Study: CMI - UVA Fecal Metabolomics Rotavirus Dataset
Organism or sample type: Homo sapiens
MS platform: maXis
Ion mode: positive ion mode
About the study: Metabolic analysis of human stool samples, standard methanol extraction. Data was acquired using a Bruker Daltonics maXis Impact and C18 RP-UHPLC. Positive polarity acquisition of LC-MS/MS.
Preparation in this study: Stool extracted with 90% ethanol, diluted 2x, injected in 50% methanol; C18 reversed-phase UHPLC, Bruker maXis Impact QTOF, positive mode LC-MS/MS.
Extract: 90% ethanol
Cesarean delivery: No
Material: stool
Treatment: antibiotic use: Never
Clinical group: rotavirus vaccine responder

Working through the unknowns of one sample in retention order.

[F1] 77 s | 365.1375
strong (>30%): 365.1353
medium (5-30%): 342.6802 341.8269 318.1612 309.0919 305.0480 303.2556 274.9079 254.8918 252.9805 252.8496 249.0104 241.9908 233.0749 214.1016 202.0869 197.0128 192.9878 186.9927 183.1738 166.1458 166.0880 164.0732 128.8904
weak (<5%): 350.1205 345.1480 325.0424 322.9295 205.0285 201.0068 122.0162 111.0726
Ion formula C20H22NaO5+; adduct and structure open. This ion alone may not settle the call.

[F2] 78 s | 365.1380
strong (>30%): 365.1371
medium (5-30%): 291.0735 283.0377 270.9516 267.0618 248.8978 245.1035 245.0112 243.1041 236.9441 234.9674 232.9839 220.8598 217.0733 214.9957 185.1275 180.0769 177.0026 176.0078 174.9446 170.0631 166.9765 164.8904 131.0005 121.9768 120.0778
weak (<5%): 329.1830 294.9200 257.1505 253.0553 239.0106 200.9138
Ion formula C20H22NaO5+; adduct and structure open. This ion alone may not settle the call.

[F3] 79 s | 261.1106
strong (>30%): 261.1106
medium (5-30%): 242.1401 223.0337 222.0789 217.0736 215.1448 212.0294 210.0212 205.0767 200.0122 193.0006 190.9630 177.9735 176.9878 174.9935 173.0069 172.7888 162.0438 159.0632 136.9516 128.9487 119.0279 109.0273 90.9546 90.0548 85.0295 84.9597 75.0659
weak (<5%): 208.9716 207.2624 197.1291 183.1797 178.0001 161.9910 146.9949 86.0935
Best ion formula, uncertain: C13H18NaO4+. This ion alone may not settle the call.

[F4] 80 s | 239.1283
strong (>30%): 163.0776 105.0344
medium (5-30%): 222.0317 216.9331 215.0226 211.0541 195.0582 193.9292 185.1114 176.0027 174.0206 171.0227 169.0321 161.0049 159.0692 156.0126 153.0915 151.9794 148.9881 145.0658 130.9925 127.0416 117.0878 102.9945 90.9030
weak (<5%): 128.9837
C13H19O4+; most likely C13H18O4 as [M+H]+. No structure assigned. Much of the strong signal is not assigned to this ion.

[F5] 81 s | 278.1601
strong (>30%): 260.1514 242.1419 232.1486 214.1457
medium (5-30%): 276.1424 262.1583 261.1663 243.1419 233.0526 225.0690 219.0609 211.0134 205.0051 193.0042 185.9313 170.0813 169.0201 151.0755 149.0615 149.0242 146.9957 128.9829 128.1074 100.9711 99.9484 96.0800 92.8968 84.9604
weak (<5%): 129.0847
Best ion formula, uncertain: C12H24NO6+.

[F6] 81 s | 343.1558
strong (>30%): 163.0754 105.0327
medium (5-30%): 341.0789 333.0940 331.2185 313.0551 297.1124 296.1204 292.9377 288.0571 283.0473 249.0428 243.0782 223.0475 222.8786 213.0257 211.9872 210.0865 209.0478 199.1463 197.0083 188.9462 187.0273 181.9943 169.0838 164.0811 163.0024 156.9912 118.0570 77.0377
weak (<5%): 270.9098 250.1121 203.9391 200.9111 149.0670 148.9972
Likely Di(propylene glycol) dibenzoate, CC(COCC(C)OC(=O)c1ccccc1)OC(=O)c1ccccc1 or a close isomer (C20H22O5, [M+H]+). Estimated probability 0.74.
Peak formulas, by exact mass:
  m/z 297.1124 C18H17O4+ loss of C2H6O
  m/z 163.0754 C10H11O2+ loss of C10H12O3
  m/z 105.0327 C7H5O+
  m/z 77.0377 C6H5+
Ranked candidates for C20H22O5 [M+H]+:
  Di(propylene glycol) dibenzoate, CC(COCC(C)OC(=O)c1ccccc1)OC(=O)c1ccccc1 0.45
  2-(2-benzoyloxypropoxy)propyl benzoate, CC(COC(=O)c1ccccc1)OCC(C)OC(=O)c1ccccc1 0.23
  3-(3-benzoyloxypropoxy)propyl benzoate, O=C(OCCCOCCCOC(=O)c1ccccc1)c1ccccc1 0.09
  3-(2-benzoyloxypropoxy)propyl benzoate, CC(COCCCOC(=O)c1ccccc1)OC(=O)c1ccccc1 0.03
  something else 0.20

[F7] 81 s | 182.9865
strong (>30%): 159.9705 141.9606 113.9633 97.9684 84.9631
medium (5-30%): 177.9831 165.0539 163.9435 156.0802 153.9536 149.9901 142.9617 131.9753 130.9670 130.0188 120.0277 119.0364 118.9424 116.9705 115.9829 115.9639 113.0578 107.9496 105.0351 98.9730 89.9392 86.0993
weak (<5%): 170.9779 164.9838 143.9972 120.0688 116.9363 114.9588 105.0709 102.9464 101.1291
Likely inorganic or metal-containing ion. Estimated probability 0.80.

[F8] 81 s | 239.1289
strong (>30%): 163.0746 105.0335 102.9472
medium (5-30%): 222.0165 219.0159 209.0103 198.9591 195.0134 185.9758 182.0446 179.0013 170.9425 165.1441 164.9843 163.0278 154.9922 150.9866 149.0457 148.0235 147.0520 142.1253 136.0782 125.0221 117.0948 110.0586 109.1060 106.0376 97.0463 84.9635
Best ion formula, uncertain: C13H19O4+. Much of the strong signal is not assigned to this ion.

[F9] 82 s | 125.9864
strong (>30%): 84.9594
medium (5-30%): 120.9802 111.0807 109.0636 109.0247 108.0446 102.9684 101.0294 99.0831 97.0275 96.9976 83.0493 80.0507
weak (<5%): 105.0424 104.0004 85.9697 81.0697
Likely calcium adduct ion: CaC3H4NO2+. Estimated probability 0.65.

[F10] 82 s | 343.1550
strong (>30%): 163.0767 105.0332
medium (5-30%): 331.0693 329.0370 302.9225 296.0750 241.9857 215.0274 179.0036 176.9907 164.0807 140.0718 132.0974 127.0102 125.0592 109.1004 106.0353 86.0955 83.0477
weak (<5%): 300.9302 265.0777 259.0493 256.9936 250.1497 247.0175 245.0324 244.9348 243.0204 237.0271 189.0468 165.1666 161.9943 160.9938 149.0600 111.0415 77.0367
Likely Di(propylene glycol) dibenzoate, CC(COCC(C)OC(=O)c1ccccc1)OC(=O)c1ccccc1 or a close isomer (C20H22O5, [M+H]+). Likely class: Benzene and substituted derivatives. Estimated probability 0.74.
Peak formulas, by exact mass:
  m/z 163.0767 C10H11O2+ loss of C10H12O3
  m/z 149.0600 C9H9O2+ loss of C11H14O3
  m/z 125.0592 C7H9O2+
  m/z 109.1004 C8H13+
  m/z 105.0332 C7H5O+
Ranked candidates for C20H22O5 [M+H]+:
  Di(propylene glycol) dibenzoate, CC(COCC(C)OC(=O)c1ccccc1)OC(=O)c1ccccc1 0.45
  2-(2-benzoyloxypropoxy)propyl benzoate, CC(COC(=O)c1ccccc1)OCC(C)OC(=O)c1ccccc1 0.08
  3-(3-benzoyloxypropoxy)propyl benzoate, O=C(OCCCOCCCOC(=O)c1ccccc1)c1ccccc1 0.08
  something else 0.39

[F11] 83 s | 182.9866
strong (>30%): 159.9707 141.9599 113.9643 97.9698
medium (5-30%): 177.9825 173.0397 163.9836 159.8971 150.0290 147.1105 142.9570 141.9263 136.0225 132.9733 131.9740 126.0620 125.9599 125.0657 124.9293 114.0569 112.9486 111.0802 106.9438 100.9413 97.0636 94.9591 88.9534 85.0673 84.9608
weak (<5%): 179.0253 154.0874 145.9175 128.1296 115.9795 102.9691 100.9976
Likely inorganic or metal-containing ion. Estimated probability 0.80.

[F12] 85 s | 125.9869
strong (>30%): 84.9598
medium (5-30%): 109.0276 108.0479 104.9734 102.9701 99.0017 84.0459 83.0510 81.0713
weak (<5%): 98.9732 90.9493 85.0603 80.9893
Likely calcium adduct ion: CaC3H4NO2+. Estimated probability 0.65.

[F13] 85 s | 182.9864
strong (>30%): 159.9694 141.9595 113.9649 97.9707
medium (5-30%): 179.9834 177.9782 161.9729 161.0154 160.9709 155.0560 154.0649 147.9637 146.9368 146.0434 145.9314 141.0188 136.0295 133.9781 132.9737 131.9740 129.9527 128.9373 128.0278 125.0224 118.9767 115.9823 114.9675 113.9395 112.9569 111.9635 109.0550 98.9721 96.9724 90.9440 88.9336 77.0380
Likely inorganic or metal-containing ion. Estimated probability 0.80.

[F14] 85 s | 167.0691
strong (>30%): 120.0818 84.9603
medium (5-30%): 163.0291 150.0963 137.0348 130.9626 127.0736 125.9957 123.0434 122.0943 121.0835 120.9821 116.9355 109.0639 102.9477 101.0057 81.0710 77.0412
Likely inorganic or metal-containing ion. A better scan would help confirm this. Estimated probability 0.72.

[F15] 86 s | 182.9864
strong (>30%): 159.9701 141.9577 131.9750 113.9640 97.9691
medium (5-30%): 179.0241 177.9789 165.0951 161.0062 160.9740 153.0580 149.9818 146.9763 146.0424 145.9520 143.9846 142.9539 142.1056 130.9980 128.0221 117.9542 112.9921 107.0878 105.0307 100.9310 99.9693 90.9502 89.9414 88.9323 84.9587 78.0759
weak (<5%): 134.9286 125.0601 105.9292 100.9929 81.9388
Likely inorganic or metal-containing ion. Estimated probability 0.80.

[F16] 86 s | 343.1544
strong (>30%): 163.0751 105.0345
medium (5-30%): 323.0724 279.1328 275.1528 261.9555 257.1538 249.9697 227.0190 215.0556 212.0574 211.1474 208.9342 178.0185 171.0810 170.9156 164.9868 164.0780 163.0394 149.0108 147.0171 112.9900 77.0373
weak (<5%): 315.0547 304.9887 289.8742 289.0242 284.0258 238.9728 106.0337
Likely Di(propylene glycol) dibenzoate, CC(COCC(C)OC(=O)c1ccccc1)OC(=O)c1ccccc1 or a close isomer (C20H22O5, [M+H]+). Estimated probability 0.74.
Peak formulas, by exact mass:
  m/z 257.1538 C17H21O2+ loss of C3H2O3
  m/z 211.1474 C16H19+ loss of C4H4O5
  m/z 171.0810 C12H11O+ loss of C8H12O4
  m/z 163.0751 C10H11O2+ loss of C10H12O3
  m/z 163.0394 C9H7O3+ loss of C11H16O2
  m/z 105.0345 C7H5O+
Ranked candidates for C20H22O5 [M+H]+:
  Di(propylene glycol) dibenzoate, CC(COCC(C)OC(=O)c1ccccc1)OC(=O)c1ccccc1 0.41
  2-(2-benzoyloxypropoxy)propyl benzoate, CC(COC(=O)c1ccccc1)OCC(C)OC(=O)c1ccccc1 0.24
  3-(3-benzoyloxypropoxy)propyl benzoate, O=C(OCCCOCCCOC(=O)c1ccccc1)c1ccccc1 0.11
  3-(2-benzoyloxypropoxy)propyl benzoate, CC(COCCCOC(=O)c1ccccc1)OC(=O)c1ccccc1 0.04
  something else 0.20
